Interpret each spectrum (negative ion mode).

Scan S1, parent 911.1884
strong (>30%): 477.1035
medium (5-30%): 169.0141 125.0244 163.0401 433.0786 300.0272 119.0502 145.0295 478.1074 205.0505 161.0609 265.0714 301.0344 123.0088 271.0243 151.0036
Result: Ion formula probably C42H39O23-. Collision energy 27.5.
Peaks: 119.0502 C8H7O-; 125.0244 C6H5O3-; 145.0295 C9H5O2-; 161.0609 C10H9O2-; 163.0401 C9H7O3-; 169.0141 C7H5O5-; 205.0505 C11H9O4-; 265.0714 C13H13O6-; 300.0272 C15H8O7-•; 433.0786 C20H17O11-; 477.1035 C22H21O12-

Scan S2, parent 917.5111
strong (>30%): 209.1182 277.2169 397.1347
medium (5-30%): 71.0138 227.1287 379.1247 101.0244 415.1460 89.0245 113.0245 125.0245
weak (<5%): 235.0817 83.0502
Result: By mass alone: 125.0245 C6H5O3-, 113.0245 C5H5O3-, 101.0244 C4H5O3-, 89.0245 C3H5O3-, 71.0138 C3H3O2-. Collision energy 27.5.

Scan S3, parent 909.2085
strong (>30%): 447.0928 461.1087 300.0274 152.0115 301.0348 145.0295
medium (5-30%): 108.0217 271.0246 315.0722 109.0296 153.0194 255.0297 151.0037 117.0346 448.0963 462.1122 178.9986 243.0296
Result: Ion formula probably C43H41O22-. Collision energy 27.5.
Peaks: 108.0217 C6H4O2-•; 109.0296 C6H5O2-; 117.0346 C8H5O-; 145.0295 C9H5O2-; 152.0115 C7H4O4-•; 153.0194 C7H5O4-; 243.0296 C13H7O5-; 300.0274 C15H8O7-•; 315.0722 C13H15O9-; 447.0928 C21H19O11-; 461.1087 C22H21O11-

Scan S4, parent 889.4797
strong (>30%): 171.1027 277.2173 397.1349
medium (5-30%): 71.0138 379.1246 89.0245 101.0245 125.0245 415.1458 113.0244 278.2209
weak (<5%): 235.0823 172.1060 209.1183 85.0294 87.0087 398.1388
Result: Ion formula probably C44H73O18-. Collision energy 27.5.
Peaks: 71.0138 C3H3O2-; 85.0294 C4H5O2-; 87.0087 C3H3O3-; 89.0245 C3H5O3-; 101.0245 C4H5O3-; 113.0244 C5H5O3-; 125.0245 C6H5O3-; 171.1027 C9H15O3-; 209.1183 C12H17O3-; 235.0823 C9H15O7-; 277.2173 C18H29O2-; 379.1246 C15H23O11-; 397.1349 C15H25O12-; 415.1458 C15H27O13-

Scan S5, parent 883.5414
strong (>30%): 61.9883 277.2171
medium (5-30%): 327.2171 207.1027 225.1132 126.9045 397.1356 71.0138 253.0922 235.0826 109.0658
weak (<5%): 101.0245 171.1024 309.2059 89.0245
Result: By mass alone: 109.0658 C7H9O-, 71.0138 C3H3O2-. Collision energy 27.5.

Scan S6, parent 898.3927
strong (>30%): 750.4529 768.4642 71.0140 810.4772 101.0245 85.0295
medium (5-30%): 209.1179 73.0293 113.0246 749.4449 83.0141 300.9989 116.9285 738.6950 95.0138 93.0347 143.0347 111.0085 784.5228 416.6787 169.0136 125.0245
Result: By mass alone: 125.0245 C6H5O3-, 113.0246 C5H5O3-, 111.0085 C5H3O3-, 101.0245 C4H5O3-, 95.0138 C5H3O2-, 93.0347 C6H5O-, 85.0295 C4H5O2-, 83.0141 C4H3O2-, 73.0293 C3H5O2-, 71.0140 C3H3O2-. Commonly read as 113.0246 (hexuronic acid or hexose fragment), 93.0347 (phenolate), though other structures fit. Collision energy 27.5.

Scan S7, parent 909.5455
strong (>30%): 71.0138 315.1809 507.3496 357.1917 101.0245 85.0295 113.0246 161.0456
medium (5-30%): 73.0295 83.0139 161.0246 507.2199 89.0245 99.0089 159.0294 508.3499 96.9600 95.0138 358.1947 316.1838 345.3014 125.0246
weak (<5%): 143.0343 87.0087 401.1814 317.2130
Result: By mass alone: 125.0246 C6H5O3-, 113.0246 C5H5O3-, 101.0245 C4H5O3-, 99.0089 C4H3O3-, 95.0138 C5H3O2-, 89.0245 C3H5O3-, 85.0295 C4H5O2-, 83.0139 C4H3O2-, 73.0295 C3H5O2-, 71.0138 C3H3O2-. Commonly read as 113.0246 (hexuronic acid or hexose fragment), though other structures fit. Collision energy 27.5.

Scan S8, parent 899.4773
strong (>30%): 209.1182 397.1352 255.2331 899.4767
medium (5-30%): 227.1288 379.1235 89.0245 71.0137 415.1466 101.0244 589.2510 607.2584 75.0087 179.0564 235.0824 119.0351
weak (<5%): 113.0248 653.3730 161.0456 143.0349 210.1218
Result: By mass alone: 119.0351 C4H7O4-, 101.0244 C4H5O3-, 89.0245 C3H5O3-, 75.0087 C2H3O3-, 71.0137 C3H3O2-. Collision energy 27.5.

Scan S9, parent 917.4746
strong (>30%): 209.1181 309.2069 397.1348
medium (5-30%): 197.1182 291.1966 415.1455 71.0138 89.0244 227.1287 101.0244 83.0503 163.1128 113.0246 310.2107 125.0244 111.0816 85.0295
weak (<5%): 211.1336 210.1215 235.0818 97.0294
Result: Ion formula probably C45H73O19-. Collision energy 27.5.
Peaks: 71.0138 C3H3O2-; 83.0503 C5H7O-; 85.0295 C4H5O2-; 89.0244 C3H5O3-; 97.0294 C5H5O2-; 101.0244 C4H5O3-; 111.0816 C7H11O-; 113.0246 C5H5O3-; 125.0244 C6H5O3-; 163.1128 C11H15O-; 197.1182 C11H17O3-; 209.1181 C12H17O3-; 211.1336 C12H19O3-; 227.1287 C12H19O4-; 235.0818 C9H15O7-; 291.1966 C18H27O3-; 309.2069 C18H29O4-; 397.1348 C15H25O12-; 415.1455 C15H27O13-

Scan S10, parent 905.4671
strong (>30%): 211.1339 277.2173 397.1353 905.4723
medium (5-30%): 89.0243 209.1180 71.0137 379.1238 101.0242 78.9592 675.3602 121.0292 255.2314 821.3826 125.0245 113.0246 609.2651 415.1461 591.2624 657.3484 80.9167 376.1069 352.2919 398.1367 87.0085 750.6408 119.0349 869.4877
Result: By mass alone: 125.0245 C6H5O3-, 113.0246 C5H5O3-, 101.0242 C4H5O3-, 89.0243 C3H5O3-, 87.0085 C3H3O3-, 71.0137 C3H3O2-. Commonly read as 89.0243 (lactate), though other structures fit. Collision energy 27.5.

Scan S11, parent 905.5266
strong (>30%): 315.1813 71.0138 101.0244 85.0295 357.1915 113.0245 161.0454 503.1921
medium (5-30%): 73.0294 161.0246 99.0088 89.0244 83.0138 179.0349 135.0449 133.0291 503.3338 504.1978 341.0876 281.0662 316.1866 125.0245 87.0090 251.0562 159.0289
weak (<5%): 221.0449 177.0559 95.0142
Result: By mass alone: 125.0245 C6H5O3-, 113.0245 C5H5O3-, 101.0244 C4H5O3-, 99.0088 C4H3O3-, 89.0244 C3H5O3-, 87.0090 C3H3O3-, 85.0295 C4H5O2-, 83.0138 C4H3O2-, 73.0294 C3H5O2-, 71.0138 C3H3O2-. Commonly read as 113.0245 (hexuronic acid or hexose fragment), though other structures fit. Collision energy 27.5.

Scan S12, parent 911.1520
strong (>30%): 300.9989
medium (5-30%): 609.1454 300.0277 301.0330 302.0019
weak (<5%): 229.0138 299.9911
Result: Ion formula probably C41H35O24-. Collision energy 27.5.

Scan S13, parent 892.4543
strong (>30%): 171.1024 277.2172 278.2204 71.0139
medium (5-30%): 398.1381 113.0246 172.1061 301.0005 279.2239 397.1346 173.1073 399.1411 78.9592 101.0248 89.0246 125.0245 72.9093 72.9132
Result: By mass alone: 125.0245 C6H5O3-, 113.0246 C5H5O3-, 101.0248 C4H5O3-, 89.0246 C3H5O3-, 71.0139 C3H3O2-. Commonly read as 113.0246 (hexuronic acid or hexose fragment), 89.0246 (lactate), though other structures fit. Collision energy 27.5.

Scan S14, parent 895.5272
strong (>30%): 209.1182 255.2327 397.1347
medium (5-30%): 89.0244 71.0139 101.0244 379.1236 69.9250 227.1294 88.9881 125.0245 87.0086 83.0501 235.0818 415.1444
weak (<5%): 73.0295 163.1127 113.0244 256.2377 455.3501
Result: Ion formula probably C44H79O18-. Collision energy 27.5.
Peaks: 71.0139 C3H3O2-; 73.0295 C3H5O2-; 83.0501 C5H7O-; 87.0086 C3H3O3-; 88.9881 C2HO4-; 89.0244 C3H5O3-; 101.0244 C4H5O3-; 113.0244 C5H5O3-; 125.0245 C6H5O3-; 163.1127 C11H15O-; 209.1182 C12H17O3-; 227.1294 C12H19O4-; 235.0818 C9H15O7-; 255.2327 C16H31O2-; 397.1347 C15H25O12-

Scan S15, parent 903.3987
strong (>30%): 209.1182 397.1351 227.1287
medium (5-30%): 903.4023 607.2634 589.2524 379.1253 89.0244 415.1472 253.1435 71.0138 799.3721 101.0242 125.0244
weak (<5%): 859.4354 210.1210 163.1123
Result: By mass alone: 125.0244 C6H5O3-, 101.0242 C4H5O3-, 89.0244 C3H5O3-, 71.0138 C3H3O2-. Collision energy 27.5.

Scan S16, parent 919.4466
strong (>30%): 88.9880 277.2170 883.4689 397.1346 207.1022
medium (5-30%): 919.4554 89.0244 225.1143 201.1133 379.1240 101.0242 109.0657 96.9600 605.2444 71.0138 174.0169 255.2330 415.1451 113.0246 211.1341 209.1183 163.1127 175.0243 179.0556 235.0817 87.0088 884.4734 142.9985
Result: By mass alone: 163.1127 C11H15O-, 142.9985 C5H3O5-, 113.0246 C5H5O3-, 109.0657 C7H9O-, 101.0242 C4H5O3-, 89.0244 C3H5O3-, 87.0088 C3H3O3-, 71.0138 C3H3O2-. Commonly read as 89.0244 (lactate), though other structures fit. Collision energy 27.5.

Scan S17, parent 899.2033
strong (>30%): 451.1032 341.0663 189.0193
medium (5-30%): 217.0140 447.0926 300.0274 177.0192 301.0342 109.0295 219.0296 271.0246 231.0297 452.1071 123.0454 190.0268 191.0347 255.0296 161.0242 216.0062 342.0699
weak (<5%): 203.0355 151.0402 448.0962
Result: By mass alone: 123.0454 C7H7O2-, 109.0295 C6H5O2-. Collision energy 27.5.

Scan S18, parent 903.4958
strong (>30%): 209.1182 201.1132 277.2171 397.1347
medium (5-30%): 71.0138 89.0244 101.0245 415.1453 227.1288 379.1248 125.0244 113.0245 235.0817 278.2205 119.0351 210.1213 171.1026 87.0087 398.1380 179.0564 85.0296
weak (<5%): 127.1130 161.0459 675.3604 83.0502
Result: Ion formula probably C45H75O18-. Collision energy 27.5.
Peaks: 71.0138 C3H3O2-; 83.0502 C5H7O-; 85.0296 C4H5O2-; 87.0087 C3H3O3-; 89.0244 C3H5O3-; 101.0245 C4H5O3-; 113.0245 C5H5O3-; 119.0351 C4H7O4-; 125.0244 C6H5O3-; 127.1130 C8H15O-; 161.0459 C6H9O5-; 171.1026 C9H15O3-; 179.0564 C6H11O6-; 201.1132 C10H17O4-; 209.1182 C12H17O3-; 227.1288 C12H19O4-; 277.2171 C18H29O2-; 379.1248 C15H23O11-; 397.1347 C15H25O12-; 415.1453 C15H27O13-; 675.3604 C33H55O14-

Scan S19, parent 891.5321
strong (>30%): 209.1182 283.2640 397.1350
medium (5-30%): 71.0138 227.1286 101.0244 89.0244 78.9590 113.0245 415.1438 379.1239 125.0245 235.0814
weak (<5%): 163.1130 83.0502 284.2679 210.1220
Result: By mass alone: 125.0245 C6H5O3-, 113.0245 C5H5O3-, 101.0244 C4H5O3-, 89.0244 C3H5O3-, 71.0138 C3H3O2-. Collision energy 27.5.

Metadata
Study organism: Rosa multiflora
Instrument: Q Exactive
Data set: Reference metabolome of Rosa multiflora, several tissues, redundant spectra removed
